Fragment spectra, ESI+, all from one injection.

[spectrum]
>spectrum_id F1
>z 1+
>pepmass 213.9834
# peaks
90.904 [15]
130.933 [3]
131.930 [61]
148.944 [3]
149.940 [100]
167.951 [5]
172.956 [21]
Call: Likely inorganic or metal-containing ion. Observed at 468 s.

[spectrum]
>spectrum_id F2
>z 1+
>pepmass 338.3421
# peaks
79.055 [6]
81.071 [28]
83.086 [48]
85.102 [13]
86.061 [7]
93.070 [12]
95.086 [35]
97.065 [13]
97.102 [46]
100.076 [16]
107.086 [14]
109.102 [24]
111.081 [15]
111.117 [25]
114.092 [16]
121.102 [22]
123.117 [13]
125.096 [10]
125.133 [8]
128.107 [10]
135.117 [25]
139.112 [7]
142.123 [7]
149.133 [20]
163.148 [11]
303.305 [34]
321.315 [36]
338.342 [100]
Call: Ion C22H44NO+, likely [M+H]+ of C22H43NO; structure open. Likely class: Fatty Acyls. Observed at 476 s.
Peaks:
79.055 = C6H7+
81.071 = C6H9+
83.086 = C6H11+
85.102 = C6H13+
86.061 = C4H8NO+
93.070 = C7H9+
95.086 = C7H11+
97.065 = C6H9O+
97.102 = C7H13+
100.076 = C5H10NO+
107.086 = C8H11+
109.102 = C8H13+
111.081 = C7H11O+
111.117 = C8H15+
114.092 = C6H12NO+
121.102 = C9H13+
123.117 = C9H15+
125.096 = C8H13O+
125.133 = C9H17+
128.107 = C7H14NO+
135.117 = C10H15+
139.112 = C9H15O+
142.123 = C8H16NO+
149.133 = C11H17+
163.148 = C12H19+
303.305 = C22H39+
321.315 = C22H41O+
338.342 = precursor

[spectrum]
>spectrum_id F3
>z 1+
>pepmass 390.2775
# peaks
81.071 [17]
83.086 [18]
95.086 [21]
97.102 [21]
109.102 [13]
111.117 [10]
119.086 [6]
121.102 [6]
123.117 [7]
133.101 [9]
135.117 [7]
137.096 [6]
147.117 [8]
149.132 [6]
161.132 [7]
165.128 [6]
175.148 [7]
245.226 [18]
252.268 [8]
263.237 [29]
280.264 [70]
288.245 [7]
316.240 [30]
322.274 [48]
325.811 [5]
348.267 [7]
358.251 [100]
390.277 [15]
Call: Ion C21H41ClNO3+, likely [M+H]+ of C21H40ClNO3; structure open. Observed at 479 s.
Peaks:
81.071 = C6H9+
83.086 = C6H11+
95.086 = C7H11+
97.102 = C7H13+
109.102 = C8H13+
111.117 = C8H15+
119.086 = C9H11+
121.102 = C9H13+
123.117 = C9H15+
133.101 = C10H13+
135.117 = C10H15+
137.096 = C9H13O+
147.117 = C11H15+
149.132 = C11H17+
161.132 = C12H17+
165.128 = C11H17O+
175.148 = C13H19+
245.226 = C18H29+
252.268 = C17H34N+
263.237 = C18H31O+
280.264 = C18H34NO+
288.245 = C17H35ClN+
316.240 = C18H35ClNO+
322.274 = C20H36NO2+
348.267 = C19H39ClNO2+
358.251 = C20H37ClNO2+
390.277 = precursor

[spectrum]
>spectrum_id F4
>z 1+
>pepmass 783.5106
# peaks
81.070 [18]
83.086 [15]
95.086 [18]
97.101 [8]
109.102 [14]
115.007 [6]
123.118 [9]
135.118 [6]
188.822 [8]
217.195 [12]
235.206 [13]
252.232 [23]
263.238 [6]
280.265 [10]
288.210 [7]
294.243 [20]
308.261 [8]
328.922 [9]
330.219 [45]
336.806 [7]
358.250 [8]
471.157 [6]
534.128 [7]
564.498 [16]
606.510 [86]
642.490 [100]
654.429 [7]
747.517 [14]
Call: Precursor loses C2H8NO4P to 642.490. Fragments with one fitting formula: 135.118 C10H15+, 123.118 C9H15+, 109.102 C8H13+, 97.101 C7H13+, 95.086 C7H11+, 83.086 C6H11+, 81.070 C6H9+. No formula scored well. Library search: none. Observed at 482 s.

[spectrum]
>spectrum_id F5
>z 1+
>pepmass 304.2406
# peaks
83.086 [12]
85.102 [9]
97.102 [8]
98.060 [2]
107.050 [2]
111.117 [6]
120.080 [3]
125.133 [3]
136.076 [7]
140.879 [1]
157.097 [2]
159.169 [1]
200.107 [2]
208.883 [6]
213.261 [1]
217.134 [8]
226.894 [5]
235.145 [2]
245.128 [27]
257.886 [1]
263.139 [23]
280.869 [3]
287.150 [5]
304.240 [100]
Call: Fragments with one fitting formula: 125.133 C9H17+, 111.117 C8H15+, 107.050 C7H7O+, 98.060 C5H8NO+, 97.102 C7H13+, 85.102 C6H13+, 83.086 C6H11+. No formula scored well. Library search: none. Observed at 487 s.

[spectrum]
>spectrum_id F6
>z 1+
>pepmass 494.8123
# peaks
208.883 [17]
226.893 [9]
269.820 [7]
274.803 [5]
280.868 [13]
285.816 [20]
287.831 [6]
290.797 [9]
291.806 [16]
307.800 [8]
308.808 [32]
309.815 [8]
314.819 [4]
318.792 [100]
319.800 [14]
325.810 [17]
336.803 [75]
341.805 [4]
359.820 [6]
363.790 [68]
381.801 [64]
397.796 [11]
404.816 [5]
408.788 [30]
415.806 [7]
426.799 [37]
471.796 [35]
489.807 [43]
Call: Likely inorganic or metal-containing ion. Observed at 488 s.

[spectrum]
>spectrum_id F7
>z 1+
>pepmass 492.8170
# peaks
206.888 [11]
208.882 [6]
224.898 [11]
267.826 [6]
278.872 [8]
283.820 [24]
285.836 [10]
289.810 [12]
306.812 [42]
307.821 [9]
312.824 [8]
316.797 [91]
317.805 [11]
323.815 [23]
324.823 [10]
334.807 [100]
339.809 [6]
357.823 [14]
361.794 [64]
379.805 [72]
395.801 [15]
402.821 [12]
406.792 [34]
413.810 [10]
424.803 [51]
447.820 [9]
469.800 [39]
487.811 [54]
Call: Likely inorganic or metal-containing ion. Observed at 500 s.

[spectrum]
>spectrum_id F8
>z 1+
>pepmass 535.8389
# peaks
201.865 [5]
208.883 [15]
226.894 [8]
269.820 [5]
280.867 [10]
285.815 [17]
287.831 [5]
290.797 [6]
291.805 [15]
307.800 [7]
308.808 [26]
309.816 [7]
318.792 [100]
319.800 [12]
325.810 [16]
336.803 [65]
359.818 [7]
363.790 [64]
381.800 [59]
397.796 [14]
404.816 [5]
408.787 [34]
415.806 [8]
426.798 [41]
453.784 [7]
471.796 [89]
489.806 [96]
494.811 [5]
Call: Likely inorganic or metal-containing ion. Observed at 503 s.

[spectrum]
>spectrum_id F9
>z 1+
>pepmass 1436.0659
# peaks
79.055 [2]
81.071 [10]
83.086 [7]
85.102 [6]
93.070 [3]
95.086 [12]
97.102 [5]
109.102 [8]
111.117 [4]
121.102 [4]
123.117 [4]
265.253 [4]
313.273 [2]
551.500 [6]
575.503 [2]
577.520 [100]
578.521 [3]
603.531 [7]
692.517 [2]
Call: Tentative composition C78H153N2O16P2+. Another ion of the same compound would help confirm this. Some main peaks are unassigned, so the spectrum may be mixed. Observed at 504 s.

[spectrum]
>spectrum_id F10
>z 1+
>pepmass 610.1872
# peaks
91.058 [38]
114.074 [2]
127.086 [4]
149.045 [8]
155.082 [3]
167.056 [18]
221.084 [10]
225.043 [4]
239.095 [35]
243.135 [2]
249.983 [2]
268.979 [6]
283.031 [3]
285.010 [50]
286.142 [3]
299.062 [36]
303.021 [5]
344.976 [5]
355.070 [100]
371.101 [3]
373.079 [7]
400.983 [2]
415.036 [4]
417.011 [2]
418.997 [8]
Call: Likely siloxane background ion. Observed at 507 s.

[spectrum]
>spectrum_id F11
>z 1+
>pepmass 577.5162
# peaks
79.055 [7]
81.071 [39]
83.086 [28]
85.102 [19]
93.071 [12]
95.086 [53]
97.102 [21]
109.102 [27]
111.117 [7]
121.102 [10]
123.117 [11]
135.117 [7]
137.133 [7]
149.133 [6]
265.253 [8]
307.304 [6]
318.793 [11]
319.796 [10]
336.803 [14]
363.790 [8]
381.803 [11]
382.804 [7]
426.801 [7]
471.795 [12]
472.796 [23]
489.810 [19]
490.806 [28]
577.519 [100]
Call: Ion C35H70NaO4+, likely [M+Na]+ of C35H70O4; structure open. Likely class: Glycerolipids. Observed at 510 s.
Peaks:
79.055 = C6H7+
81.071 = C6H9+
83.086 = C6H11+
85.102 = C6H13+
93.071 = C7H9+
95.086 = C7H11+
97.102 = C7H13+
109.102 = C8H13+
111.117 = C8H15+
121.102 = C9H13+
123.117 = C9H15+
135.117 = C10H15+
137.133 = C10H17+
149.133 = C11H17+
265.253 = C18H33O+
577.519 = precursor

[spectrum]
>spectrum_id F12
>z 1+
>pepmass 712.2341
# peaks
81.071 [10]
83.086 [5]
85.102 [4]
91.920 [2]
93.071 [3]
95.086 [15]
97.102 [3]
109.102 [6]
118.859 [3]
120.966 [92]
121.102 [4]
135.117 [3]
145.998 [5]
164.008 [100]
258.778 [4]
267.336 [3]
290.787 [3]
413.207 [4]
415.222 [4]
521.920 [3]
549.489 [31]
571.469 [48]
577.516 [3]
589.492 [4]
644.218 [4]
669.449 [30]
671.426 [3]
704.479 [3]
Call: Fragments with one fitting formula: 109.102 C8H13+, 95.086 C7H11+, 83.086 C6H11+, 81.071 C6H9+. No formula scored well. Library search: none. Observed at 515 s.

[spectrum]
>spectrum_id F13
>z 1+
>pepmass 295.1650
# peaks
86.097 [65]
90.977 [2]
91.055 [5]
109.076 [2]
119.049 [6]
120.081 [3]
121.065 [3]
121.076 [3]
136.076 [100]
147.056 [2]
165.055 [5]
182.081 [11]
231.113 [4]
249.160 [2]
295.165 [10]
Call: [M+H]+ of C15H22N2O4; probably Ile-Tyr, CCC(C)C(N)C(=O)NC(Cc1ccc(O)cc1)C(=O)O or a near isomer. Likely class: Carboxylic acids and derivatives. Observed at 516 s.
Structure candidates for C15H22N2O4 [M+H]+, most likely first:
H-Leu-Tyr-OH, CC(C)CC(N)C(=O)NC(Cc1ccc(O)cc1)C(=O)O: 0.30
Ile-Tyr, CCC(C)C(N)C(=O)NC(Cc1ccc(O)cc1)C(=O)O: 0.06
H-Tyr-Leu-OH, CC(C)CC(NC(=O)C(N)Cc1ccc(O)cc1)C(=O)O: 0.06
not listed: 0.58
Peaks:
86.097 = C5H12N+
91.055 = C7H7+
119.049 = C8H7O+
136.076 = C8H10NO+
165.055 = C9H9O3+
182.081 = C9H12NO3+
295.165 = precursor

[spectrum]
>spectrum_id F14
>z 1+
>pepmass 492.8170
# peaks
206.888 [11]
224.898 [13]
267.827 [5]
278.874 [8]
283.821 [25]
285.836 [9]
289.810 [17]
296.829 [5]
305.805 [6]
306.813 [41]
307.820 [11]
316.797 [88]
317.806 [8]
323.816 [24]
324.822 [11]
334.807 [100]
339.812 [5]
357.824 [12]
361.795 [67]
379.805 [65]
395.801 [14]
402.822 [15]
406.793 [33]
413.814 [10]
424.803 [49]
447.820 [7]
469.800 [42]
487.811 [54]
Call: Likely inorganic or metal-containing ion. Observed at 522 s.

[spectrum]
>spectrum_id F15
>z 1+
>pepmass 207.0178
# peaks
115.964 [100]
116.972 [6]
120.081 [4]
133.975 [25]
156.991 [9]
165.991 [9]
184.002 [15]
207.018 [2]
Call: Likely inorganic or metal-containing ion. A better scan would help confirm this. Observed at 522 s.

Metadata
Species: Alteromonas
Mass spectrometer: Q Exactive
Sample: method: native ESI with post-column iron addition; medium: iron-free medium; genotype: wild type; extract: PPL SPE, not acidified
Title: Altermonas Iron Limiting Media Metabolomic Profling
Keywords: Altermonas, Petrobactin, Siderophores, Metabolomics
